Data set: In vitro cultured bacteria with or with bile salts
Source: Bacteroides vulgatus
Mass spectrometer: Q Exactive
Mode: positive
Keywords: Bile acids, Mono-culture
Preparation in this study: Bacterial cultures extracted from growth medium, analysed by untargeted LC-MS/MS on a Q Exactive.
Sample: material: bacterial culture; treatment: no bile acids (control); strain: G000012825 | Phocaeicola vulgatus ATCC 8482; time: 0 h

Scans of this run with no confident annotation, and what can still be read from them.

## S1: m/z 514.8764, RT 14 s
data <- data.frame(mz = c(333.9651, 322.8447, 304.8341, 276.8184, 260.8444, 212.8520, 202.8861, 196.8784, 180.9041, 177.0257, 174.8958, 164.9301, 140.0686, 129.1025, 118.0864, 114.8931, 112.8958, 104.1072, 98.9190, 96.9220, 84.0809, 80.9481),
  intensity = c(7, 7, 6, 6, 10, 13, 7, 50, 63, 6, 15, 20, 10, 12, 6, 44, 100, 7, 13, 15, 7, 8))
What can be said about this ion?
Likely inorganic or metal-containing ion. Estimated probability 0.65.

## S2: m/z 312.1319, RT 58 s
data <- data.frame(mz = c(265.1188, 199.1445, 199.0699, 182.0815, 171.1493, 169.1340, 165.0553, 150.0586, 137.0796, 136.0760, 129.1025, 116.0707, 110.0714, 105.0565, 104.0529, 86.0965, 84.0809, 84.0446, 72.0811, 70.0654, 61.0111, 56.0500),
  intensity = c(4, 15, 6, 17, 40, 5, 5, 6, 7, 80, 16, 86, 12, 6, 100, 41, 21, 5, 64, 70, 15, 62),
  label = c(NA, "C10H19N2O2+", NA, "C9H12NO3+", "C9H19N2O+", "C9H17N2O+", "C9H9O3+", NA, NA, "C8H10NO+", "C6H13N2O+", "C5H10NO2+", "C5H8N3+", NA, NA, "C5H12N+", "C5H10N+", "C4H6NO+", "C4H10N+", "C4H8N+", NA, "C3H6N+"))
What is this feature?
Best ion formula, uncertain: C12H23KN3O4+. Another ion of the same compound would help confirm this. Estimated probability 0.70.

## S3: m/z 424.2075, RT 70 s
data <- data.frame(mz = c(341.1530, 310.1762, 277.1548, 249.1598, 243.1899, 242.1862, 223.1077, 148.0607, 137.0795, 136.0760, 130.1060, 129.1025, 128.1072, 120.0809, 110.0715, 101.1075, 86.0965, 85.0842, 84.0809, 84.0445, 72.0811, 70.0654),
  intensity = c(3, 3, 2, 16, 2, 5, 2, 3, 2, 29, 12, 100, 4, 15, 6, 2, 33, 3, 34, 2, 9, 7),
  label = c(NA, NA, NA, "C14H21N2O2+", NA, "C12H24N3O2+", NA, NA, NA, "C8H10NO+", NA, "C6H13N2O+", "C7H14NO+", "C8H10N+", "C5H8N3+", NA, "C5H12N+", NA, "C5H10N+", NA, "C4H10N+", "C4H8N+"))
What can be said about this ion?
Tentatively Ile-Tyr-Glu, CCC(C)C(N)C(=O)NC(Cc1ccc(O)cc1)C(=O)NC(CCC(=O)O)C(=O)O or a related isomer (C20H29N3O7, [M+H]+). Estimated probability 0.52.
Possible structures for C20H29N3O7 [M+H]+ (probability): Ile-Tyr-Glu, CCC(C)C(N)C(=O)NC(Cc1ccc(O)cc1)C(=O)NC(CCC(=O)O)C(=O)O, p=0.43 | Leu-Tyr-Glu, CC(C)CC(N)C(=O)NC(Cc1ccc(O)cc1)C(=O)NC(CCC(=O)O)C(=O)O, p=0.07 | not listed, p=0.50

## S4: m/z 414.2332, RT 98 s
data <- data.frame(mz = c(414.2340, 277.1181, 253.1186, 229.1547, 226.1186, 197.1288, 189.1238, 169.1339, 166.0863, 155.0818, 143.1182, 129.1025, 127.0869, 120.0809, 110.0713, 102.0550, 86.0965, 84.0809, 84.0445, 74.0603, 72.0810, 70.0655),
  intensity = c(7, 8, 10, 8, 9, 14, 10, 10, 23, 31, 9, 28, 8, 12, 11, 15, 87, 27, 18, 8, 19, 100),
  label = c("C18H32N5O6+ precursor", NA, "C12H17N2O4+", "C11H21N2O3+", "C10H16N3O3+", "C10H17N2O2+", "C8H17N2O3+", "C9H17N2O+", "C9H12NO2+", "C7H11N2O2+", "C7H15N2O+", "C6H13N2O+", "C6H11N2O+", "C8H10N+", "C5H8N3+", "C4H8NO2+", "C5H12N+", "C5H10N+", "C4H6NO+", "C3H8NO+", "C4H10N+", "C4H8N+"))
Best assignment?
Best ion formula, uncertain: C18H32N5O6+. This scan alone may not settle the call. Estimated probability 0.70.

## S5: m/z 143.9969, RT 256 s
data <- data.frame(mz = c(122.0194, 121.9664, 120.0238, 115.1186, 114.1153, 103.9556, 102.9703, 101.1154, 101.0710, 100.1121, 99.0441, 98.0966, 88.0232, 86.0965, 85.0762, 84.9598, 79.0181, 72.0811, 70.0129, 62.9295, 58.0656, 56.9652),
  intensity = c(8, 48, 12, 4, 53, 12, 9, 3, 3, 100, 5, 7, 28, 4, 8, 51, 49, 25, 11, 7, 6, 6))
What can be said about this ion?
Small ions: 79.0181 C5H3O+.

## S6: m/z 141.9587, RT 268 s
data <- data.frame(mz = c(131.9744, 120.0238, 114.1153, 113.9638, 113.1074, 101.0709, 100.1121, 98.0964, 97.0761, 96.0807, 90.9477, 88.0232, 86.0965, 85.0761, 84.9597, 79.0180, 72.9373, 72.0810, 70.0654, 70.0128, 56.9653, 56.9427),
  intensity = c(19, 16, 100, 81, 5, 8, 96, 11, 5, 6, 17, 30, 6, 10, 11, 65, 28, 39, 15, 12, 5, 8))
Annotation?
Losses from the precursor: CO to 113.9638.

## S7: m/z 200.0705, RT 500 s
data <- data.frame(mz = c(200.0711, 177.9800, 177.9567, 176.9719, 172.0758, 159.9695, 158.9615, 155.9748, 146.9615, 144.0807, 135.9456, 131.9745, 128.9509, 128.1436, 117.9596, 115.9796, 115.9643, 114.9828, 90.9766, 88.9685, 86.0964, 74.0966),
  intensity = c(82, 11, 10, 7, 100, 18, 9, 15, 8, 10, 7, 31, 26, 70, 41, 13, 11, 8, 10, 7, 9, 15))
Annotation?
Best ion formula, uncertain: C12H10NO2+. The call may need more than this one scan. Much of the strong signal is not assigned to this ion.

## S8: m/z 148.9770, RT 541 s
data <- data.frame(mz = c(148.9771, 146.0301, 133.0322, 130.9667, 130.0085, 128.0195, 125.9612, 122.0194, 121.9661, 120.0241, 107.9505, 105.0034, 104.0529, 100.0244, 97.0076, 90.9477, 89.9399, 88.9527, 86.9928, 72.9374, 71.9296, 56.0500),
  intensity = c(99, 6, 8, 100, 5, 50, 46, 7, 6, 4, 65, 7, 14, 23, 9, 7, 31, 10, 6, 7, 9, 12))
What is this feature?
Likely inorganic or metal-containing ion. Estimated probability 0.80.
